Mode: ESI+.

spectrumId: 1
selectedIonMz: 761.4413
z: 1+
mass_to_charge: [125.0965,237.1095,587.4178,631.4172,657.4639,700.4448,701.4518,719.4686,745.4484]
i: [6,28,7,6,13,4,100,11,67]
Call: Tentative composition C40H66NaO12+. Another ion of the same compound would help confirm this. It comes off at 865 s.

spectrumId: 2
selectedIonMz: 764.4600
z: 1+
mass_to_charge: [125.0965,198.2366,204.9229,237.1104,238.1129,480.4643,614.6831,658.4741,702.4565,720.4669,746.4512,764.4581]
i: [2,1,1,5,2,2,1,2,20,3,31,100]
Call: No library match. Formula: undetermined. Precursor loses H2O to 746.4512. Small ions: 125.0965 C8H13O+. It comes off at 868 s.

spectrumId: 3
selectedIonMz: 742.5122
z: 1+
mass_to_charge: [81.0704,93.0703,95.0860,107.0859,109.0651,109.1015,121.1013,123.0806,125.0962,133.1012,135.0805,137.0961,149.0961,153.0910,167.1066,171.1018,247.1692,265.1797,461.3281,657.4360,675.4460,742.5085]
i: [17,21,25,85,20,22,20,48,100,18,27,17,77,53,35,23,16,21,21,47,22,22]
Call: [M+NH4]+ of C40H68O11; best candidate, uncertain: Nigericin, COC1CC(CC2CCC(C)C(C(C)C(=O)O)O2)OC2(OC(C)(C3CCC(C)(C4OC(C5OC(O)(CO)C(C)CC5C)CC4C)O3)CC2C)C1C. Estimated probability 0.53. It comes off at 865 s.
Peak assignments: 81.0704: C6H9+; 93.0703: C7H9+; 95.0860: C7H11+; 107.0859: C8H11+; 109.0651: C7H9O+; 109.1015: C8H13+; 121.1013: C9H13+; 123.0806: C8H11O+; 125.0962: C8H13O+; 133.1012: C10H13+; 135.0805: C9H11O+; 137.0961: C9H13O+; 149.0961: C10H13O+; 153.0910: C9H13O2+; 167.1066: C10H15O2+; 171.1018: C9H15O3+; 247.1692: C16H23O2+; 265.1797: C16H25O3+; 461.3281: C28H45O5+; 657.4360: C39H61O8+; 675.4460: C39H63O9+; 742.5085: C40H72NO11+ precursor
Candidates for C40H68O11 [M+NH4]+, with the chance of each: Nigericin, COC1CC(CC2CCC(C)C(C(C)C(=O)O)O2)OC2(OC(C)(C3CCC(C)(C4OC(C5OC(O)(CO)C(C)CC5C)CC4C)O3)CC2C)C1C (0.53); Abierixin, COC1CC(CC(O)CCC(C)C=C(C)C(=O)O)OC2(OC(C)(C3CCC(C)(C4OC(C5OC(O)(CO)C(C)CC5C)CC4C)O3)CC2C)C1C (0.12); CC1CC(C)C(O)(CO)OC1C1CC(C)C(C2(C)CCC(C3(C)CC(C)C4(OC(CC5CCC(C)C(C(C)C(=O)O)O5)CC(CO)C4C)O3)O2)O1 (0.04); other (0.31)

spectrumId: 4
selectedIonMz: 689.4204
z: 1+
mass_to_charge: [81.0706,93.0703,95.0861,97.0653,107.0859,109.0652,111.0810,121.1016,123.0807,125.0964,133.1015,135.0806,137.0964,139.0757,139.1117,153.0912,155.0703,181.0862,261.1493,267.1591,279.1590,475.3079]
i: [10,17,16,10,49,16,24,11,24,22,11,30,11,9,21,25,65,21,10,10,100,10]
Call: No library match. Ranked ion formulas (unconfirmed): C46H57O5+ 0.27. Small ions: 155.0703 C8H11O3+, 139.1117 C9H15O+, 139.0757 C8H11O2+, 137.0964 C9H13O+, 135.0806 C9H11O+, 133.1015 C10H13+, 125.0964 C8H13O+, 123.0807 C8H11O+, 121.1016 C9H13+, 111.0810 C7H11O+, 109.0652 C7H9O+, 107.0859 C8H11+, 97.0653 C6H9O+, 95.0861 C7H11+, 93.0703 C7H9+. It comes off at 860 s.

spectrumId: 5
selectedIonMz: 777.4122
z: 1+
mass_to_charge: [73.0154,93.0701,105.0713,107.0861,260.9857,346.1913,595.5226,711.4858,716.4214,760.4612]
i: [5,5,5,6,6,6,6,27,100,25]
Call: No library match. Formula: undetermined. Small ions: 107.0861 C8H11+, 93.0701 C7H9+. It comes off at 868 s.

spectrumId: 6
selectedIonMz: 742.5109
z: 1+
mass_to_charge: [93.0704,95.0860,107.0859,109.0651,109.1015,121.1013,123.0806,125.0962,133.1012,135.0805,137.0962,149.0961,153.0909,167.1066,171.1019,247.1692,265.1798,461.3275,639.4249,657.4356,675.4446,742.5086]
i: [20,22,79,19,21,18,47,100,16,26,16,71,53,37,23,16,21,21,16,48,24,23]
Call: [M+NH4]+ of C40H68O11; best candidate, uncertain: Nigericin, COC1CC(CC2CCC(C)C(C(C)C(=O)O)O2)OC2(OC(C)(C3CCC(C)(C4OC(C5OC(O)(CO)C(C)CC5C)CC4C)O3)CC2C)C1C. Estimated probability 0.53. It comes off at 870 s.
Peak assignments: 93.0704: C7H9+; 95.0860: C7H11+; 107.0859: C8H11+; 109.0651: C7H9O+; 109.1015: C8H13+; 121.1013: C9H13+; 123.0806: C8H11O+; 125.0962: C8H13O+; 133.1012: C10H13+; 135.0805: C9H11O+; 137.0962: C9H13O+; 149.0961: C10H13O+; 153.0909: C9H13O2+; 167.1066: C10H15O2+; 171.1019: C9H15O3+; 247.1692: C16H23O2+; 265.1798: C16H25O3+; 461.3275: C28H45O5+; 639.4249: C39H59O7+; 657.4356: C39H61O8+; 742.5086: C40H72NO11+ precursor
Candidates for C40H68O11 [M+NH4]+, with the chance of each: Nigericin, COC1CC(CC2CCC(C)C(C(C)C(=O)O)O2)OC2(OC(C)(C3CCC(C)(C4OC(C5OC(O)(CO)C(C)CC5C)CC4C)O3)CC2C)C1C (0.53); Abierixin, COC1CC(CC(O)CCC(C)C=C(C)C(=O)O)OC2(OC(C)(C3CCC(C)(C4OC(C5OC(O)(CO)C(C)CC5C)CC4C)O3)CC2C)C1C (0.12); CC1CC(C)C(O)(CO)OC1C1CC(C)C(C2(C)CCC(C3(C)CC(C)C4(OC(CC5CCC(C)C(C(C)C(=O)O)O5)CC(CO)C4C)O3)O2)O1 (0.04); other (0.31)

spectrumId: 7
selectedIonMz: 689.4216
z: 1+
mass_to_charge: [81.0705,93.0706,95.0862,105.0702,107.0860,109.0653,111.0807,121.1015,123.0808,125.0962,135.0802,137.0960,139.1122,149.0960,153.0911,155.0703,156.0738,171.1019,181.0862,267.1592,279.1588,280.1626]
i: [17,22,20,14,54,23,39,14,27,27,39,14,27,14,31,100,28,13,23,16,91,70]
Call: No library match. Ranked ion formulas (unconfirmed): C34H61N2O12+ 0.24. Small ions: 171.1019 C9H15O3+, 155.0703 C8H11O3+, 149.0960 C10H13O+, 139.1122 C9H15O+, 137.0960 C9H13O+, 135.0802 C9H11O+, 125.0962 C8H13O+, 123.0808 C8H11O+, 121.1015 C9H13+, 111.0807 C7H11O+, 109.0653 C7H9O+, 107.0860 C8H11+, 105.0702 C8H9+, 95.0862 C7H11+, 81.0705 C6H9+. It comes off at 856 s.

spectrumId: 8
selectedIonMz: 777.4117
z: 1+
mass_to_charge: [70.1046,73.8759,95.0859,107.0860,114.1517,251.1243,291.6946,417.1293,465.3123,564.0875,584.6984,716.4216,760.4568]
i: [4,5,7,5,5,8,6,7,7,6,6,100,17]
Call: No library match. Formula: undetermined. Small ions: 107.0860 C8H11+, 95.0859 C7H11+. It comes off at 862 s.

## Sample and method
Instrument: Q Exactive
Study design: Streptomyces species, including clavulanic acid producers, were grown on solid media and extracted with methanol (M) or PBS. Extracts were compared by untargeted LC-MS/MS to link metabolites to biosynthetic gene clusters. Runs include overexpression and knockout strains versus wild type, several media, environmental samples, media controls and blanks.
Medium: MYM
Run type: medium control
Extract: methanol
Title: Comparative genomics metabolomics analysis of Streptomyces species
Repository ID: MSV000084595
